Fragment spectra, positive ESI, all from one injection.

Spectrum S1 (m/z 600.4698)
≤ 10 %: 59.0494 [C3H7O+] 221.1379 [C10H21O5+] 263.9509 266.7162 284.8865 298.2946 332.8311 516.1879
> 30 %: 89.0598 [C4H9O2+] 133.0856 [C6H13O3+] 177.1123 [C8H17O4+] 386.8374 404.8472 415.2536 [C18H39O10+]
Annotation: [M+NH4]+ of C30H62O10; probably Polidocanol, CCCCCCCCCCCCOCCOCCOCCOCCOCCOCCOCCOCCOCCO or a near isomer. Likely class: Organooxygen compounds. Confidence 0.87.
Structure candidates for C30H62O10 [M+NH4]+, most likely first: Polidocanol, CCCCCCCCCCCCOCCOCCOCCOCCOCCOCCOCCOCCOCCO: 87% | none of these: 13%

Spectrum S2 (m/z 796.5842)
10–30 %: 57.9510 65.9809 411.2678 586.0823 633.5865 796.5834 [C43H84NNaO8P+ precursor]
> 30 %: 164.0083 [C2H8NNaO4P+] 184.0736 655.5618 [C41H76NaO4+]
Annotation: Best ion formula, uncertain: C43H84NNaO8P+. Likely class: Glycerophospholipids. Confidence 0.81.

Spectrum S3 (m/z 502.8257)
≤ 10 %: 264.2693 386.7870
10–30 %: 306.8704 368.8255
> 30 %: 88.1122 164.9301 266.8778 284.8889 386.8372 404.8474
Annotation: Likely inorganic or metal-containing ion. Confidence 0.80.

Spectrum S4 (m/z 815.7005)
> 30 %: 184.0735 [C5H15NO4P+]
Annotation: Likely formula C47H95N2O6P ([M+H]+, ion C47H96N2O6P+). Likely class: Sphingolipids. Confidence 0.89.

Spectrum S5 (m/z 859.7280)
> 30 %: 184.0734 [C5H15NO4P+]
Annotation: Probably SM 44:1;O3, C49H99N2O7P, as [M+H]+. Confidence 0.80.

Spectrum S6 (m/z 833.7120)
≤ 10 %: 91.3674
> 30 %: 184.0735 [C5H15NO4P+]
Annotation: Likely formula C47H97N2O7P ([M+H]+, ion C47H98N2O7P+). Confidence 0.83.

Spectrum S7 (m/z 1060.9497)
≤ 10 %: 102.9736 135.9656 306.1096 314.1383 [C18H20NO4+]
10–30 %: 480.0091 544.5388 671.0818 779.8546 1042.9360 [C66H124NO7+ loss of H2O]
> 30 %: 264.2692 [C18H34N+]
Annotation: A weak lead: HexCer 60:3;O2, C66H125NO8, [M+H]+. Confidence 0.61.

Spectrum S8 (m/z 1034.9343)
≤ 10 %: 236.2382 [C16H30N+] 581.5604 586.5897 604.6013 [C40H78NO2+] 691.0460
> 30 %: 264.2687 [C18H34N+]
Annotation: A weak lead: HexCer 58:2;O2, C64H123NO8, [M+H]+. Confidence 0.94.

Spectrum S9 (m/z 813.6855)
> 30 %: 184.0735 [C5H15NO4P+]
Annotation: Likely formula C47H93N2O6P ([M+H]+, ion C47H94N2O6P+). Likely class: Sphingolipids. Confidence 0.91.

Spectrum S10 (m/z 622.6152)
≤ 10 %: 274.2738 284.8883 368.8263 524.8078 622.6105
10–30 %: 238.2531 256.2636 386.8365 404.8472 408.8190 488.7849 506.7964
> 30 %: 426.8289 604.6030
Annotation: A weak lead: Cer 40:1;O2, C40H79NO3, [M+H]+. Much of the strong signal is not assigned to this ion.

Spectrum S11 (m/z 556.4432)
≤ 10 %: 55.0739 99.9947 141.1081 391.0625 411.2279
10–30 %: 336.3242
> 30 %: 89.0598 [C4H9O2+] 133.0862 [C6H13O3+] 177.1129 [C8H17O4+] 371.2280 [C16H35O9+]
Annotation: [M+NH4]+ of C28H58O9; probably Octaethylene glycol monododecyl ether, CCCCCCCCCCCCOCCOCCOCCOCCOCCOCCOCCOCCO or a near isomer. Likely class: Organooxygen compounds. Confidence 0.74.
Structure candidates for C28H58O9 [M+NH4]+, most likely first: Octaethylene glycol monododecyl ether, CCCCCCCCCCCCOCCOCCOCCOCCOCCOCCOCCOCCO: 74% | none of these: 26%

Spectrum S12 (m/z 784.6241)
≤ 10 %: 113.1326 [C8H17+] 148.1620 316.6702
10–30 %: 57.0339 [C3H5O+] 57.0700 [C4H9+] 85.1014 [C6H13+] 184.0733 [C5H15NO4P+]
> 30 %: 71.0858 [C5H11+] 264.2680 [C18H34N+] 643.6031 [C43H79O3+]
Annotation: Best ion formula, uncertain: C45H87NO7P+. Confidence 0.58.

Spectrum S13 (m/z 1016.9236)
≤ 10 %: 236.2376 [C16H30N+] 252.2673 588.6035
10–30 %: 586.5894 1016.9182 [C64H122NO7+ precursor]
> 30 %: 264.2687 [C18H34N+]
Annotation: A weak lead: HexCer 58:2;O2, C64H123NO8, [M+H-H2O]+. This ion alone may not settle the call. Confidence 0.55.

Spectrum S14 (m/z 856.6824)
≤ 10 %: 87.9279 125.0014 184.0389 [C11H6NO2+]
> 30 %: 184.0735 [C5H15NO4P+]
Annotation: Likely formula C49H94NO8P ([M+H]+, ion C49H95NO8P+). Likely class: Glycerophospholipids. Confidence 0.81.

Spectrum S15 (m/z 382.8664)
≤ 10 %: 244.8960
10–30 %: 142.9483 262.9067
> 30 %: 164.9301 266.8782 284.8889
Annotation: Likely inorganic or metal-containing ion. Confidence 0.80.

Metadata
Organism: Homo sapiens
Mass spectrometer: Thermo Q Exactive Orbitrap
Preparation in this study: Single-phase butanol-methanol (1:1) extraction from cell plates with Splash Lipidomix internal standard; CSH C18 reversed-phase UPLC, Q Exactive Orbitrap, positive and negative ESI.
Sample: method: positive polarity, reversed-phase C18; strain: LNCaP AI; extract: butanol-methanol (1:1); material: LNCaP AI cells; chromatography: Reversed phase; Acquity CSH C18 (100 x 2.1mm, 1.7um)
Study: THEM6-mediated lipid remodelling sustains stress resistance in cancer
